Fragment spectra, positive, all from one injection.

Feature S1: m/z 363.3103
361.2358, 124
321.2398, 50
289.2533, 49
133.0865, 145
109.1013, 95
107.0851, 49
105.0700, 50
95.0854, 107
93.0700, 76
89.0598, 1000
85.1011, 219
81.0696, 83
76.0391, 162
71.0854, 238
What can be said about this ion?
Tentatively 3,6,9,12-Tetraoxatetracosan-1-ol, CCCCCCCCCCCCOCCOCCOCCOCCO or a related isomer (C20H42O5, [M+H]+). Likely class: Organooxygen compounds. RT 27.1 min.
Peak assignments: 71.0854 = C5H11+; 81.0696 = C6H9+; 85.1011 = C6H13+; 93.0700 = C7H9+; 95.0854 = C7H11+; 105.0700 = C8H9+; 107.0851 = C8H11+; 109.1013 = C8H13+
Structure candidates for C20H42O5 [M+H]+, most likely first: 3,6,9,12-Tetraoxatetracosan-1-ol, CCCCCCCCCCCCOCCOCCOCCOCCO 0.61; 2-[2-[2-[2-(3-methylundecoxy)ethoxy]ethoxy]ethoxy]ethanol, CCCCCCCCC(C)CCOCCOCCOCCOCCO 0.04; 2-[2-[2-[2-(5-methylundecoxy)ethoxy]ethoxy]ethoxy]ethanol, CCCCCCC(C)CCCCOCCOCCOCCOCCO 0.03; not listed 0.32

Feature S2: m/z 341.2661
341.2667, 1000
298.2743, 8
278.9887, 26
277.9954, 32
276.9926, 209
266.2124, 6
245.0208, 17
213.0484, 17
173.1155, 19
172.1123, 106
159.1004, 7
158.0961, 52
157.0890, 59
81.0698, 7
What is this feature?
Ion formula C18H38NaO4+; adduct and structure open. Another ion of the same compound would help confirm this. RT 27.1 min.

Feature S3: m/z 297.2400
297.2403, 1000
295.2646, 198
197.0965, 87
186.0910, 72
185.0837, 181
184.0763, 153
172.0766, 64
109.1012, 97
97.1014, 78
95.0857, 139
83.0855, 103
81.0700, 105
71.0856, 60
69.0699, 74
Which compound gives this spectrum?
Small ions: 97.1014 C7H13+, 95.0857 C7H11+, 83.0855 C6H11+, 81.0700 C6H9+, 71.0856 C5H11+, 69.0699 C5H9+. RT 27.3 min.

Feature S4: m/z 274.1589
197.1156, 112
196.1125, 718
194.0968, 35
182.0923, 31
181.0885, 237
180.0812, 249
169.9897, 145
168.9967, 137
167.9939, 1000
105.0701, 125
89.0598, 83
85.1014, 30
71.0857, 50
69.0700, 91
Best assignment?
Ion formula C20H20N+; adduct and structure open. This scan alone may not settle the call. Much of the strong signal is not assigned to this ion. RT 27.3 min.

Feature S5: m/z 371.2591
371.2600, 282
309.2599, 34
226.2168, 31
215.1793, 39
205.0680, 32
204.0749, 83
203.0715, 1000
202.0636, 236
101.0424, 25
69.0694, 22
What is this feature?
Ranked ion formulas (unconfirmed): C24H35O3+ (64% of fragment height). RT 27.6 min.

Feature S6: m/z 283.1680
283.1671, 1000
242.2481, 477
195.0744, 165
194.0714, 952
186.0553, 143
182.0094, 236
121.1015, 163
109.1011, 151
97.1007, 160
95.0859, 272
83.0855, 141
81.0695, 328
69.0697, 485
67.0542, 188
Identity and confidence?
Small ions: 121.1015 C9H13+, 109.1011 C8H13+, 97.1007 C7H13+, 95.0859 C7H11+, 83.0855 C6H11+, 81.0695 C6H9+, 69.0697 C5H9+, 67.0542 C5H7+. RT 27.6 min.

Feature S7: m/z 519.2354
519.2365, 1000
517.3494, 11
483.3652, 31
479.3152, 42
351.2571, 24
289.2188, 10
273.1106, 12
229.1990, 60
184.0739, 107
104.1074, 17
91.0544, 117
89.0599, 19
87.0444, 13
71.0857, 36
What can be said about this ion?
Small ions: 104.1074 C5H14NO+, 91.0544 C7H7+, 89.0599 C4H9O2+, 87.0444 C4H7O2+, 71.0857 C5H11+. RT 27.8 min.

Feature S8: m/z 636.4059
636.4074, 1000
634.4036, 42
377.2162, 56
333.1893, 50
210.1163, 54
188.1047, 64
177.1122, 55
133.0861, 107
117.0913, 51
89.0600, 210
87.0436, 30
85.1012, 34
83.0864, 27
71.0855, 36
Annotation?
Small ions: 133.0861 C6H13O3+, 117.0913 C6H13O2+, 89.0600 C4H9O2+, 87.0436 C4H7O2+, 85.1012 C6H13+, 83.0864 C6H11+, 71.0855 C5H11+. RT 27.8 min.

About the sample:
Mass spectrometer: maXis
Preparation in this study: Cultures grown in DMBgly, KsB, MM9 or R4 media; extracts analysed by LC-MS/MS on a maXis qTOF.
Study design: Paired omics dataset of Pseudomonas, Streptomyces and Nocardia strains grown in different media, with medium controls and blanks. Metabolites were profiled by LC-MS for molecular networking.
Run details: run type: medium control; medium: KsB
Title: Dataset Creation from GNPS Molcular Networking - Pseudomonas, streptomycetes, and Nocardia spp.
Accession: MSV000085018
